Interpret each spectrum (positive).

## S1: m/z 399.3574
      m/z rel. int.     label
 109.1004         2
 135.1191         2
 150.1327         2
 163.1499         2
 209.0683         3
 225.9857         3
 239.1078         3
 249.1368         2
 295.1663         2
 296.2466         3
 296.2947       100 C19H38NO+
 297.2980        15
 298.3000         3
 399.3572        17 C23H47N2O3+ (precursor)
Identity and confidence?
Likely pendecamaine, CCCCCCCCCCCCCCCC(=O)NCCC[N+](C)(C)CC(=O)[O-] or a close isomer (C23H46N2O3, [M+H]+). Class: Carboxylic acids and derivatives. Elutes at 362 s.
Possible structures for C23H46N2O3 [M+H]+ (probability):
  77% pendecamaine, CCCCCCCCCCCCCCCC(=O)NCCC[N+](C)(C)CC(=O)[O-]
  23% something else

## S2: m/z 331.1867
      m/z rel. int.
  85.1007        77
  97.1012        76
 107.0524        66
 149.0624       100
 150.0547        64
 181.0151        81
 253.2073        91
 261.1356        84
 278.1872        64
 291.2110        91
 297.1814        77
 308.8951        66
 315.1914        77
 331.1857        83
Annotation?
Ion formula probably C18H28NaO4+. Another ion of the same compound would help confirm this. Much of the strong signal is not assigned to this ion. Elutes at 362 s.

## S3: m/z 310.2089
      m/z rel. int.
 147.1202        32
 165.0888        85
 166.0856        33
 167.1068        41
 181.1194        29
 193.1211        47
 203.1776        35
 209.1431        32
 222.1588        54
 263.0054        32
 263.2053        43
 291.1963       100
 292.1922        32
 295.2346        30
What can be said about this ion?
Ion formula probably C18H29O4+. The selected precursor is its M+1 isotope peak. Elutes at 362 s.

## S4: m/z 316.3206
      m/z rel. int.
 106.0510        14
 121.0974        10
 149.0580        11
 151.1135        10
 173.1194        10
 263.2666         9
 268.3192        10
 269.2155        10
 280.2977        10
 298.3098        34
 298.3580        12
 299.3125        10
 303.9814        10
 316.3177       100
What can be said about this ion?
Ion formula probably C19H42NO2+. Elutes at 363 s.

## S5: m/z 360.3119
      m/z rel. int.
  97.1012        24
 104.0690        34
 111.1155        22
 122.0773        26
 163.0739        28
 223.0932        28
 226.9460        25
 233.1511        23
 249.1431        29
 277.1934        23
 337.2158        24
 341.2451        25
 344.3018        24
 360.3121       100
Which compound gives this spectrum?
Low-mass fragments fit 111.1155 C8H15+, 97.1012 C7H13+. Elutes at 363 s.

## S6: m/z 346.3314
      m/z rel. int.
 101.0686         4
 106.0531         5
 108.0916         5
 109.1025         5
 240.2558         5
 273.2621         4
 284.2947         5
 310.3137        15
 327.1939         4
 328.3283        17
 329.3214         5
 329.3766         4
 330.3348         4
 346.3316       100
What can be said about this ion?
Ion formula probably C20H44NO3+. This scan alone may not settle the call. Elutes at 364 s.

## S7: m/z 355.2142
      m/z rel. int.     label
  85.1028         9
  89.0587        19 C4H9O2+
 107.0701       100 C4H11O3+
 108.0746        12
 124.0355         6
 124.1241         6
 125.0827         6
 187.0266        21 C4H11O6S+
 205.0350         9
 275.2583        10 C16H35O3+
 312.2548         6
 321.1735         6 C15H29O5S+
 331.3060         6
 353.2677         6
Identity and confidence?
Likely 2-(2-dodecoxyethoxy)ethyl hydrogen sulfate, CCCCCCCCCCCCOCCOCCOS(=O)(=O)O or a close isomer (C16H34O6S, [M+H]+). This scan alone may not settle the call. Elutes at 366 s.
Possible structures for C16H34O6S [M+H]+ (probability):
  71% 2-(2-dodecoxyethoxy)ethyl hydrogen sulfate, CCCCCCCCCCCCOCCOCCOS(=O)(=O)O
  29% something else

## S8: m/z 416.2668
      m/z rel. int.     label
  90.0636         5
 113.1300         6
 133.0840         6
 151.0958        41 C6H15O4+
 239.2001         6 C15H27O2+
 243.1765         5
 257.2471         6 C16H33O2+
 268.1793         6
 319.2847       100 C18H39O4+
 319.3328         6
 320.2876        30
 321.2928        15
 322.2932         6
 336.3093        18
What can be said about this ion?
Ion formula probably C18H42NO7S+. Another ion of the same compound would help confirm this. Elutes at 373 s.

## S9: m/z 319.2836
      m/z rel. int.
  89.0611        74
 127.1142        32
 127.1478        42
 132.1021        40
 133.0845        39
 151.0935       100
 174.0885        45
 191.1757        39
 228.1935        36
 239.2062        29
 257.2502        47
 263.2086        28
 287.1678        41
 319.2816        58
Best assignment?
Ion formula probably C18H39O4+. Much of the strong signal is not assigned to this ion. Elutes at 373 s.

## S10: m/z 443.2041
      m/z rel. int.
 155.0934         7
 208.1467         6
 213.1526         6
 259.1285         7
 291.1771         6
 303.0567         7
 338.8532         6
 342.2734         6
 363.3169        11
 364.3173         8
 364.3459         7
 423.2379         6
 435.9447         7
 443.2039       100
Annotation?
Ion formula probably C23H32NaO7+. Elutes at 373 s.

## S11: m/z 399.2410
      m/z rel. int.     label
  85.0985         5
  89.0599        15 C4H9O2+
  99.1136         4
 127.1456         4
 133.0867        12 C6H13O3+
 151.0965        52 C6H15O4+
 152.0968        10
 231.0538         5 C6H15O7S+
 257.2548         6
 319.2840       100 C18H39O4+
 319.3440         7
 320.2873        21
 320.3227         5
 399.2432         4 C18H39O7S+ (precursor)
What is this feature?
Ion formula probably C18H39O7S+. Another ion of the same compound would help confirm this. Elutes at 374 s.

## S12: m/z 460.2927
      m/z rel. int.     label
  89.0588         9 C4H9O2+
 133.0881         8
 195.1213        17
 363.3114       100 C20H43O5+
 364.3151        15
 364.3800         5
 365.1545         4
 365.3185         4
 380.3383        15
 381.3367         6
 383.1531         4
 419.1736         5
 435.1502         4
 442.1897         7
Best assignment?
[M+NH4]+ of C20H42O8S; a weak lead is CCCCCCCCCCCCOCCOCCOCCOCCOS(=O)(=O)O or something close to it. Class: Organic sulfuric acids and derivatives. Elutes at 376 s.
Possible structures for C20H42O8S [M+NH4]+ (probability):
  61% CCCCCCCCCCCCOCCOCCOCCOCCOS(=O)(=O)O
  39% something else

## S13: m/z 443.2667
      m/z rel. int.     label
  89.0605         4
 113.1315         5  C8H17+
 124.9896         3
 133.0836        12
 172.1895         3
 195.1231        34 C8H19O5+
 257.2474         4 C16H33O2+
 293.2159         4
 363.3096       100 C20H43O5+
 364.2699         3
 364.3131        22
 365.3171         6
 419.1874         4
 437.1991         5
Annotation?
[M+H]+ of C20H42O8S; a weak lead is CCCCCCCCCCCCOCCOCCOCCOCCOS(=O)(=O)O or something close to it. This scan alone may not settle the call. Elutes at 376 s.
Possible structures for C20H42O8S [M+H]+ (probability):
  53% CCCCCCCCCCCCOCCOCCOCCOCCOS(=O)(=O)O
  47% something else

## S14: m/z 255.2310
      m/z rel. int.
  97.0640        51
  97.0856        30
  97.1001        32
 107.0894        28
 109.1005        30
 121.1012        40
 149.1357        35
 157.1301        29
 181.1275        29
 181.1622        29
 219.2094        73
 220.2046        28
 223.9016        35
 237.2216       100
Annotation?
Composition C16H31O2+; not identified further. Much of the strong signal is not assigned to this ion. Elutes at 377 s.

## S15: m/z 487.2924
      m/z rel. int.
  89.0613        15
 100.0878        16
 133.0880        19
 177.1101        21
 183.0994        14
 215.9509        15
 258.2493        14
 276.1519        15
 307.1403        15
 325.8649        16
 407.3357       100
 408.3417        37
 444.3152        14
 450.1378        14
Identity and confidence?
Ion formula probably C22H47O9S+. Another ion of the same compound would help confirm this. Much of the strong signal is not assigned to this ion. Elutes at 382 s.

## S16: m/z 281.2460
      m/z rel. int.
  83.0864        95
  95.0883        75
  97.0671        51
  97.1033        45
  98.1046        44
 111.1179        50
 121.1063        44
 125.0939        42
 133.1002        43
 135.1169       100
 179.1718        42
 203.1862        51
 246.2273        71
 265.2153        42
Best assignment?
Ion formula probably C18H33O2+. Much of the strong signal is not assigned to this ion. Elutes at 382 s.

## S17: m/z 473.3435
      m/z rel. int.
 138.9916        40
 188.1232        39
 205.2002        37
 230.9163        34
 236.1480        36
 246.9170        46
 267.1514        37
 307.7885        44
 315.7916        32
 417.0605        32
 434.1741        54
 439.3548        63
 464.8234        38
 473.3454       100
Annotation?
Ion formula probably C24H50NaO7+. Another ion of the same compound would help confirm this. Much of the strong signal is not assigned to this ion. Elutes at 386 s.

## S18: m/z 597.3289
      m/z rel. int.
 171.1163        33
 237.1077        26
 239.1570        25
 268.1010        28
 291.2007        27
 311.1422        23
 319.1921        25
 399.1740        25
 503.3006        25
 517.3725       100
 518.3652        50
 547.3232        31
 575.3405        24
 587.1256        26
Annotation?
Composition C26H54NaO11S+; not identified further. This scan alone may not settle the call. Elutes at 389 s.

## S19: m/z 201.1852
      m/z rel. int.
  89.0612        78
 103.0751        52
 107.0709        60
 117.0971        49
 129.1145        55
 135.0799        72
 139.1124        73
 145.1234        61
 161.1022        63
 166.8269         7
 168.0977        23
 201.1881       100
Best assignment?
Precursor loses C4H8 to 145.1234. Low-mass fragments fit 145.1234 C8H17O2+. Elutes at 391 s.

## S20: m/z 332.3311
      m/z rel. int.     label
  91.0531        12   C7H7+
  92.0558         1
  95.0844         1  C7H11+
 149.0578         3
 158.8869         1
 206.8924         2
 220.8866         2
 223.0517         1
 240.2692        17 C16H34N+
 241.2729         6
 250.8499         1
 267.1516         2
 324.0909         1
 332.3314       100 C23H42N+ (precursor)
What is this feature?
[M]+ of C23H42N; a weak lead is Benzyl-dimethyl-tetradecylammonium, CCCCCCCCCCCCCC[N+](C)(C)Cc1ccccc1 or something close to it. Class: Benzene and substituted derivatives. Elutes at 392 s.
Possible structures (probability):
  59% Benzyl-dimethyl-tetradecylammonium, CCCCCCCCCCCCCC[N+](C)(C)Cc1ccccc1 as [M]+
  7% Piptamine(antibiotic), CCCCCCCCCCCCCCCN(C)Cc1ccccc1 as [M+H]+
  6% N-benzylhexadecan-1-amine, CCCCCCCCCCCCCCCCNCc1ccccc1 as [M+H]+
  28% something else

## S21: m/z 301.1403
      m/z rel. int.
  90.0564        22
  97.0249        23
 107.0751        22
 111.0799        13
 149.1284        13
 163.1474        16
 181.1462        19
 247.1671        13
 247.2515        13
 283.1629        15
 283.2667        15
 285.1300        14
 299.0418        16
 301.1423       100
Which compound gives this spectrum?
Ion formula probably C16H22NaO4+. This scan alone may not settle the call. Much of the strong signal is not assigned to this ion. Elutes at 392 s.

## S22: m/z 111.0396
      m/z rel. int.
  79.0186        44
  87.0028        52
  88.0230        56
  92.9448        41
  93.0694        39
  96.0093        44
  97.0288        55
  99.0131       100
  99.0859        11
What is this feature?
Unknown. Elutes at 393 s.

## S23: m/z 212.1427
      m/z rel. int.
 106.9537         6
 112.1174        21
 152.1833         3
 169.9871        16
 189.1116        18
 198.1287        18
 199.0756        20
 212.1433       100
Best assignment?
Ion formula probably C15H18N+. This scan alone may not settle the call. Elutes at 394 s.

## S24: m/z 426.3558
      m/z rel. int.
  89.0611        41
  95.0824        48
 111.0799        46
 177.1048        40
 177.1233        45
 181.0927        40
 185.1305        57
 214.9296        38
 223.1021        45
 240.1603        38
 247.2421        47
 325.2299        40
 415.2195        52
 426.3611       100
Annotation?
Ion formula probably C25H48NO4+. This scan alone may not settle the call. Much of the strong signal is not assigned to this ion. Elutes at 394 s.

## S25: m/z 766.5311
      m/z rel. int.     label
  92.9237        15
 147.0648        15 C6H11O4+
 177.1101        16
 189.1389        18
 209.1287        16
 233.0297        15 C8H9O8+
 291.2289        20 C19H31O2+
 315.1773        16 C16H27O6+
 335.1673        18
 335.2510        16
 393.2150        21
 706.8950        16
 749.5070        23 C39H73O13+
 766.5330       100 C39H76NO13+ (precursor)
Annotation?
Ion formula probably C39H76NO13+. The call may need more than this one scan. Elutes at 397 s.

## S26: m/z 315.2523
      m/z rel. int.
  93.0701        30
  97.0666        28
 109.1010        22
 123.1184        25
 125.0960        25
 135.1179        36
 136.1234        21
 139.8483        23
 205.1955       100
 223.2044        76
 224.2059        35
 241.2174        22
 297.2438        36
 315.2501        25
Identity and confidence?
Likely the lipid MG 15:1 (C18H34O4, [M+H]+). Elutes at 400 s.

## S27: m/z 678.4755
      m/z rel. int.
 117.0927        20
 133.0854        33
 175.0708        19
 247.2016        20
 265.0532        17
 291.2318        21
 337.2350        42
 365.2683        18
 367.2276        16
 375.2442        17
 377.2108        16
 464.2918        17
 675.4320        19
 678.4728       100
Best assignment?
Ion formula probably C35H68NO11+. This scan alone may not settle the call. Elutes at 400 s.

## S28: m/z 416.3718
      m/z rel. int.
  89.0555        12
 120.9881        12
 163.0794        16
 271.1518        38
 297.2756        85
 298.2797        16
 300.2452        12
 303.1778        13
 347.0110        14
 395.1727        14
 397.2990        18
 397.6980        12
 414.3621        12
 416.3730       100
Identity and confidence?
Ion formula probably C24H50NO4+. This scan alone may not settle the call. Much of the strong signal is not assigned to this ion. Elutes at 401 s.

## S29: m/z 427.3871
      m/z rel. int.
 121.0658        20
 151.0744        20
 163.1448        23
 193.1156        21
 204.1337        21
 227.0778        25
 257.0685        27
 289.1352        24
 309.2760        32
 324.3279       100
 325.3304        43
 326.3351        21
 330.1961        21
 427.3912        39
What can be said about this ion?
Composition C25H51N2O3+; not identified further. This scan alone may not settle the call. Much of the strong signal is not assigned to this ion. Elutes at 401 s.

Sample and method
Source: Homo sapiens
Mass spectrometer: maXis
Study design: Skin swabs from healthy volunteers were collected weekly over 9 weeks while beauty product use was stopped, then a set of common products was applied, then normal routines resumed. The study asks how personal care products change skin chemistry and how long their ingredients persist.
Time: week 8.5
Material: skin swab, Face
Treatment: personal products resumed
Method: C18 positive ESI, maXis Q-TOF
Clinical group: healthy
Project: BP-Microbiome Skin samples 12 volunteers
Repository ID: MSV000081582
